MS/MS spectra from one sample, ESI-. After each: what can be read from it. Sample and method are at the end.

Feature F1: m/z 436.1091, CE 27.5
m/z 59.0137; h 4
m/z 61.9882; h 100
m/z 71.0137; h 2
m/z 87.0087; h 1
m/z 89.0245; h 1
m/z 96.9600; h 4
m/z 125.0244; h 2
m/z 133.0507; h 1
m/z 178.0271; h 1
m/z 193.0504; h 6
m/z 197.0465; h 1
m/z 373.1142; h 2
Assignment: Candidate ion formulas, none certain: C16H22NO13- (score 0.81, explains 93%). If C16H22NO13-: assigned ions: 193.0504 C10H9O4-, 59.0137 C2H3O2-.

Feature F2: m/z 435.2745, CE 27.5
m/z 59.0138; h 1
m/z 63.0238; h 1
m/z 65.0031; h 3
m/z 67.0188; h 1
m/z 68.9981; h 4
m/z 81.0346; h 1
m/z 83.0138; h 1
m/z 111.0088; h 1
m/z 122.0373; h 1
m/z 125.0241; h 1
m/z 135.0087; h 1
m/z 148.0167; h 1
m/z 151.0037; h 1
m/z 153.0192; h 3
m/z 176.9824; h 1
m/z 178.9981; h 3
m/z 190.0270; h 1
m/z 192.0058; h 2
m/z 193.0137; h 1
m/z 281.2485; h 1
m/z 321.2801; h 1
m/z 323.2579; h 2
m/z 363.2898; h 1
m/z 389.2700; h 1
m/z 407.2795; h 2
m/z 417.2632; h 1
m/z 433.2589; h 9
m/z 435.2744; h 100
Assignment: Best ion formula, uncertain: C25H39O6-.
Fragment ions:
  m/z 59.0138 C2H3O2-
  m/z 63.0238 C5H3-
  m/z 65.0031 C4HO-
  m/z 67.0188 C4H3O-
  m/z 68.9981 C3HO2-
  m/z 81.0346 C5H5O-
  m/z 83.0138 C4H3O2-
  m/z 111.0088 C5H3O3-
  m/z 125.0241 C6H5O3-
  m/z 153.0192 C7H5O4-
  m/z 190.0270 C10H6O4-•
  m/z 193.0137 C9H5O5-
  m/z 281.2485 C18H33O2-
  m/z 321.2801 C21H37O2-
  m/z 363.2898 C23H39O3-
  m/z 389.2700 C24H37O4-
  m/z 407.2795 C24H39O5-
  m/z 435.2744 C25H39O6- (precursor)

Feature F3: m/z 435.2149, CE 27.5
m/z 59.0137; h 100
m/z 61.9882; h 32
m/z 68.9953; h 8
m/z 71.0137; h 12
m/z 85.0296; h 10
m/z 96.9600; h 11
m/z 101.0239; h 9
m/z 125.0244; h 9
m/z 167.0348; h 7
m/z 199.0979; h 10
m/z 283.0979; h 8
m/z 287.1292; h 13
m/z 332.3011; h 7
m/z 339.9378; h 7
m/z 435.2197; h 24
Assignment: Low-mass fragments fit 101.0239 C4H5O3-, 85.0296 C4H5O2-, 71.0137 C3H3O2-, 59.0137 C2H3O2-.

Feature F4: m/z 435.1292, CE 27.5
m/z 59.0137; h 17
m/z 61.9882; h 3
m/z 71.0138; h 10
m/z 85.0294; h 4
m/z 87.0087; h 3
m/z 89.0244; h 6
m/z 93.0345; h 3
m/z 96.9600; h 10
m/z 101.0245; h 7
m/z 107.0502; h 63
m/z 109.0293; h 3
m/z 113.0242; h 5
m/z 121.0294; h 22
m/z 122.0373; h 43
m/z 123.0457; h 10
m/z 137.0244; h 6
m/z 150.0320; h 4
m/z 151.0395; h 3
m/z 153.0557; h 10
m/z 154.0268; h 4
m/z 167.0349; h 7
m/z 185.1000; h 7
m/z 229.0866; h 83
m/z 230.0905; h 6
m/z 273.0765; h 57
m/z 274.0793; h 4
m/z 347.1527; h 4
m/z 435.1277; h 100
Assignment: Neutral losses: C6H10O5 to 273.0765. Low-mass fragments fit 123.0457 C7H7O2-, 113.0242 C5H5O3-, 101.0245 C4H5O3-, 89.0244 C3H5O3-, 85.0294 C4H5O2-, 71.0138 C3H3O2-, 59.0137 C2H3O2-. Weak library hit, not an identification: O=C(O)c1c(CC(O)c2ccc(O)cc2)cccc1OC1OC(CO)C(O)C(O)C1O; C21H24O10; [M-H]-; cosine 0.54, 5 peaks. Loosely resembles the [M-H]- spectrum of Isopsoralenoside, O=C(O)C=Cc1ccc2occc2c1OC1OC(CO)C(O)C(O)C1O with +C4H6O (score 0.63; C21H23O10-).

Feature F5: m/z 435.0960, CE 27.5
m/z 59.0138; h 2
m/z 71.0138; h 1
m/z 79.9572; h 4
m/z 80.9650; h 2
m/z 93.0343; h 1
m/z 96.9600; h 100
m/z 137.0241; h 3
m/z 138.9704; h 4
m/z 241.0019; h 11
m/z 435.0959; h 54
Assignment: Candidate ion formulas, none certain: C17H23O11S- (score 0.86, explains 100%). If right, neutral C17H24O11S, [M-H]-. If C17H23O11S-: fragment formulas: 241.0019 C6H9O8S-, 138.9704 C2H3O5S-, 96.9600 HO4S-.

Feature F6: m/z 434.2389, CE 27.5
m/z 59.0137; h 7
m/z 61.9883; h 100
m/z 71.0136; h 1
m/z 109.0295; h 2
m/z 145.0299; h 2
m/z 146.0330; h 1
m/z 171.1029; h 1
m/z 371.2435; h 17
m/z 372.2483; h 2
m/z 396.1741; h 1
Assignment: Best ion formula, uncertain: C20H36NO9-.
Fragment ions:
  m/z 59.0137 C2H3O2-

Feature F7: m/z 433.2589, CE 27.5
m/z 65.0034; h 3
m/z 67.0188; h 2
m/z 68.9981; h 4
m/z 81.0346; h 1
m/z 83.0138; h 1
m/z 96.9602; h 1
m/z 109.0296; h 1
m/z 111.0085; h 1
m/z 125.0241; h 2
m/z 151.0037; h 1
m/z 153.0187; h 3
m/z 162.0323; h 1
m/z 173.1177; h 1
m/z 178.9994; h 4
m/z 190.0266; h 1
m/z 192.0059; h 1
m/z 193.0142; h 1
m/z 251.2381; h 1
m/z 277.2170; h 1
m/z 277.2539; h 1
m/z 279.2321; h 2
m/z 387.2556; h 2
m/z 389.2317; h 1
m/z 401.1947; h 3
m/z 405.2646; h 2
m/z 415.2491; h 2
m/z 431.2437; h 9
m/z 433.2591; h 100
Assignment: Best ion formula, uncertain: C25H37O6-.
Fragment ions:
  m/z 65.0034 C4HO-
  m/z 67.0188 C4H3O-
  m/z 68.9981 C3HO2-
  m/z 81.0346 C5H5O-
  m/z 83.0138 C4H3O2-
  m/z 109.0296 C6H5O2-
  m/z 111.0085 C5H3O3-
  m/z 125.0241 C6H5O3-
  m/z 153.0187 C7H5O4-
  m/z 162.0323 C9H6O3-•
  m/z 173.1177 C9H17O3-
  m/z 190.0266 C10H6O4-•
  m/z 193.0142 C9H5O5-
  m/z 251.2381 C17H31O-
  m/z 277.2170 C18H29O2-
  m/z 277.2539 C19H33O-
  m/z 387.2556 C24H35O4-
  m/z 405.2646 C24H37O5-
  m/z 415.2491 C25H35O5-
  m/z 433.2591 C25H37O6- (precursor)

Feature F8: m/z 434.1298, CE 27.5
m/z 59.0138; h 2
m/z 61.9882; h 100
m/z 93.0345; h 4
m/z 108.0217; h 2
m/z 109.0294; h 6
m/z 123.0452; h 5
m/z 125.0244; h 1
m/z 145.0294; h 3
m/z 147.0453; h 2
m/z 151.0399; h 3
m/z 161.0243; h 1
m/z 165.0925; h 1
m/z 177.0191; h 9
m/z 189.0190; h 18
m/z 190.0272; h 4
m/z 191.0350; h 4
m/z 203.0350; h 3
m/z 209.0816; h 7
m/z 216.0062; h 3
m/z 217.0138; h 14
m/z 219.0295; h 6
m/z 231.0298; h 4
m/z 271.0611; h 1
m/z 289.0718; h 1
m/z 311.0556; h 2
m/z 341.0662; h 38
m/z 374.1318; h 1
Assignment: Candidate ion formulas, none certain: C21H24NO7S- (score 0.09, explains 100%).

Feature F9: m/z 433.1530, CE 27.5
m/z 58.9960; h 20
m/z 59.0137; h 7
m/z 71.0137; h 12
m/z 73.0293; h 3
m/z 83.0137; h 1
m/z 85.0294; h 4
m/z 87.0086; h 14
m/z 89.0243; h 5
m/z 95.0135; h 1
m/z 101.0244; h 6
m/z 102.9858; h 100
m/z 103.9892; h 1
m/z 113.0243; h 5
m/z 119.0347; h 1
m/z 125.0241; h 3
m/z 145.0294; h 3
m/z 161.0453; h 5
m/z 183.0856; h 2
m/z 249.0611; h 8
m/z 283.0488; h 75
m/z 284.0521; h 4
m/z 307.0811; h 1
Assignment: Candidate ion formulas, none certain: C19H29O9S- (score 0.80, explains 98%). If right, neutral C19H30O9S, [M-H]-. If C19H29O9S-: peaks explained: 283.0488 C9H15O8S-, 249.0611 C9H13O8-, 161.0453 C6H9O5-, 113.0243 C5H5O3-, 102.9858 C3H3O2S-, 101.0244 C4H5O3-, 89.0243 C3H5O3-, 87.0086 C3H3O3-, 85.0294 C4H5O2-, 71.0137 C3H3O2-, 59.0137 C2H3O2-, 58.9960 C2H3S-.

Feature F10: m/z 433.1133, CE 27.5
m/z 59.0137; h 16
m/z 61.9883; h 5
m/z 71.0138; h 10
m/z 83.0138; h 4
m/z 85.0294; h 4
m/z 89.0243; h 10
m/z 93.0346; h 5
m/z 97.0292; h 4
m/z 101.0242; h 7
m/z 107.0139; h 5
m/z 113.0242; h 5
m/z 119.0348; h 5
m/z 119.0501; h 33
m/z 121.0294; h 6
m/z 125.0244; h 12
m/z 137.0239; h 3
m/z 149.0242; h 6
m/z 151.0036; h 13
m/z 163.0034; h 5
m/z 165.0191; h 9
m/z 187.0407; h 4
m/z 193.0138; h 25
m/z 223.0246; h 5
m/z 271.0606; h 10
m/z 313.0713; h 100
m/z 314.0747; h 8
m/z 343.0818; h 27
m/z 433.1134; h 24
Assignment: Likely 8-C-Glucosylnaringenin, O=C1CC(c2ccc(O)cc2)Oc2c1c(O)cc(O)c2C1OC(CO)C(O)C(O)C1O or a close isomer (C21H22O10, [M-H]-).
Possible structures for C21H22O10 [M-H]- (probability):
  Hemiphloin, O=C1CC(c2ccc(O)cc2)Oc2cc(O)c(C3OC(CO)C(O)C(O)C3O)c(O)c21: 0.17
  8-C-Glucosylnaringenin, O=C1CC(c2ccc(O)cc2)Oc2c1c(O)cc(O)c2C1OC(CO)C(O)C(O)C1O: 0.13
  none of these: 0.70
Fragment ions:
  m/z 59.0137 C2H3O2-
  m/z 71.0138 C3H3O2-
  m/z 83.0138 C4H3O2-
  m/z 89.0243 C3H5O3-
  m/z 93.0346 C6H5O-
  m/z 97.0292 C5H5O2-
  m/z 101.0242 C4H5O3-
  m/z 113.0242 C5H5O3-
  m/z 119.0348 C4H7O4-
  m/z 119.0501 C8H7O-
  m/z 121.0294 C7H5O2-
  m/z 125.0244 C6H5O3-
  m/z 149.0242 C8H5O3-
  m/z 165.0191 C8H5O4-
  m/z 193.0138 C9H5O5-
  m/z 223.0246 C10H7O6-
  m/z 271.0606 C15H11O5-
  m/z 313.0713 C17H13O6-
  m/z 343.0818 C18H15O7-
  m/z 433.1134 C21H21O10- (precursor)

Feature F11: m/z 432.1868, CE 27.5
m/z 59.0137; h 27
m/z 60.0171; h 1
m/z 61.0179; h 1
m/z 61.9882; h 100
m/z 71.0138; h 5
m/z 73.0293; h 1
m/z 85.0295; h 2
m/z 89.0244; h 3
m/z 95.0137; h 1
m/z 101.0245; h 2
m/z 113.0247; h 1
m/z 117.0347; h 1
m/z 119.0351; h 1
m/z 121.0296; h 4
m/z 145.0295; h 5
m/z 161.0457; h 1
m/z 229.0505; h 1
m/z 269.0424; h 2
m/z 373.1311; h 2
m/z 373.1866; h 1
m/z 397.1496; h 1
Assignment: Best ion formula, uncertain: C19H30NO10-.
Fragment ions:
  m/z 59.0137 C2H3O2-
  m/z 71.0138 C3H3O2-
  m/z 145.0295 C9H5O2-

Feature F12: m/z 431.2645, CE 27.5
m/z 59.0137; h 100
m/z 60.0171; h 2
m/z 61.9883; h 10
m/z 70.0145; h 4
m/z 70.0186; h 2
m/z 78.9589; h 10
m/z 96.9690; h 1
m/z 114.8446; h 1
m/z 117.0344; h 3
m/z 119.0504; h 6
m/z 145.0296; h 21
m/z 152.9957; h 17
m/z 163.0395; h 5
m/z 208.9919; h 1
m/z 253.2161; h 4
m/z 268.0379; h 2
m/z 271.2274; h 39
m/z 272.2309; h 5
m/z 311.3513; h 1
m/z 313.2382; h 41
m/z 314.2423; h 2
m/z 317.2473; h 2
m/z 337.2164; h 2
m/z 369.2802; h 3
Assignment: Best ion formula, uncertain: C22H39O8-.
Fragment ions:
  m/z 59.0137 C2H3O2-
  m/z 119.0504 C8H7O-
  m/z 145.0296 C9H5O2-
  m/z 163.0395 C9H7O3-
  m/z 271.2274 C16H31O3-
  m/z 313.2382 C18H33O4-

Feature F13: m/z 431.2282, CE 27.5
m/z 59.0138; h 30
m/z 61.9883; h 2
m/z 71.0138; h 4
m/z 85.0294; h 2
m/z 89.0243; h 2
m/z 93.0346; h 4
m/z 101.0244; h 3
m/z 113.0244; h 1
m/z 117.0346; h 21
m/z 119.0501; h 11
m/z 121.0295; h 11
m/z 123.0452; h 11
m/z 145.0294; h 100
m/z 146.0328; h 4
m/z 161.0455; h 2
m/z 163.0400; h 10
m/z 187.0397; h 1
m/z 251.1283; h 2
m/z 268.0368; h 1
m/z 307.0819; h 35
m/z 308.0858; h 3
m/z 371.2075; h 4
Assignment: Best ion formula, uncertain: C21H35O9-.
Fragment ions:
  m/z 59.0138 C2H3O2-
  m/z 71.0138 C3H3O2-
  m/z 117.0346 C8H5O-
  m/z 119.0501 C8H7O-
  m/z 121.0295 C7H5O2-
  m/z 123.0452 C7H7O2-
  m/z 145.0294 C9H5O2-
  m/z 163.0400 C9H7O3-

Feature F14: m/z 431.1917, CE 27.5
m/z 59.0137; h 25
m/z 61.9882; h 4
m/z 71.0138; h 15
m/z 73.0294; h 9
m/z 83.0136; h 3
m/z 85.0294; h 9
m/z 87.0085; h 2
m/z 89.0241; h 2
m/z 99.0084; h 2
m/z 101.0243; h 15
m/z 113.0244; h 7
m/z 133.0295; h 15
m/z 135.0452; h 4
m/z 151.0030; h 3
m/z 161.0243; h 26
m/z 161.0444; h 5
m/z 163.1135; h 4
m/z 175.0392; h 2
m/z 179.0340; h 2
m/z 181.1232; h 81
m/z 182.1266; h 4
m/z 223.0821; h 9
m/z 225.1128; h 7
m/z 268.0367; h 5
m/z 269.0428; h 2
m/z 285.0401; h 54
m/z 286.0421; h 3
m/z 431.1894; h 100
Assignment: Low-mass fragments fit 113.0244 C5H5O3-, 101.0243 C4H5O3-, 85.0294 C4H5O2-, 73.0294 C3H5O2-, 71.0138 C3H3O2-, 59.0137 C2H3O2-.

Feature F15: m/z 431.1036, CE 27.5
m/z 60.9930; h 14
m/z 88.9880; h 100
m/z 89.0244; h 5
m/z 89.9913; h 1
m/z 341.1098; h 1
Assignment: Candidate ion formulas, none certain: C14H23O15- (score 0.78, explains 94%); C19H19N4O6S- (score 0.11, explains 94%). If C14H23O15-: main product ions: 89.0244 C3H5O3-, 88.9880 C2HO4-, 60.9930 CHO3-.

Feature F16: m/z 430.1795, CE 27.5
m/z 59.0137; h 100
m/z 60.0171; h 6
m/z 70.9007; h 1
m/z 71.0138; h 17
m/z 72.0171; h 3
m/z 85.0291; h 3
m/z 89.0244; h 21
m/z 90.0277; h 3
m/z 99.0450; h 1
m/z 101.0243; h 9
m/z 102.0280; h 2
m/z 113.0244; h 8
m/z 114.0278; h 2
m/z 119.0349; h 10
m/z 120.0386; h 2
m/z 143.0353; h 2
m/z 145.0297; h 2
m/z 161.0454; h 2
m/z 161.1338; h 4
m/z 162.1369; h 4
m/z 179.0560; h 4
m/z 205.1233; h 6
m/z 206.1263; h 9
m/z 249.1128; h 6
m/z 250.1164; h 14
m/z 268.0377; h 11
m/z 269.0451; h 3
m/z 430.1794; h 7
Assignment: Neutral losses: C6H12O6 to 250.1164. Low-mass fragments fit 113.0244 C5H5O3-, 101.0243 C4H5O3-, 89.0244 C3H5O3-, 71.0138 C3H3O2-, 59.0137 C2H3O2-.

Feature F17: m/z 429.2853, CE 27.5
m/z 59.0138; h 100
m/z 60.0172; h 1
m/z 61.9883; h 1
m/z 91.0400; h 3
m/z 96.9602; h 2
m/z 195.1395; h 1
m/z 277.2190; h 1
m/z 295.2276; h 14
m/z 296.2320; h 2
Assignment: Ion C23H41O7-, likely [M-H]- of C23H42O7; structure open. Class: Fatty Acyls.
Fragment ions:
  m/z 59.0138 C2H3O2-
  m/z 295.2276 C18H31O3-

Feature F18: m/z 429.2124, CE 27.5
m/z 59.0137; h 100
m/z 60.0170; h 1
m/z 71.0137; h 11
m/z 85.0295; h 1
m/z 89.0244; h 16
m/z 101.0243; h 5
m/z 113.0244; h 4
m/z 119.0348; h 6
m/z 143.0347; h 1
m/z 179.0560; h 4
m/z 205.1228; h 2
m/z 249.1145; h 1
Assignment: Ion C21H33O9-, likely [M-H]- of C21H34O9; structure open.
Fragment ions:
  m/z 59.0137 C2H3O2-
  m/z 71.0137 C3H3O2-
  m/z 89.0244 C3H5O3-
  m/z 101.0243 C4H5O3-
  m/z 113.0244 C5H5O3-
  m/z 119.0348 C4H7O4-

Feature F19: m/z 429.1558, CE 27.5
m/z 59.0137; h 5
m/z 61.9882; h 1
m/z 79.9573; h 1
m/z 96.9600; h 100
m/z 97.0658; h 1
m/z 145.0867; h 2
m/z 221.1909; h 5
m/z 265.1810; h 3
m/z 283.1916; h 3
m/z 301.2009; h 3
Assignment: No confident match or formula.

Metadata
Source given for the study: Salix chienii
MS platform: Q Exactive
Study: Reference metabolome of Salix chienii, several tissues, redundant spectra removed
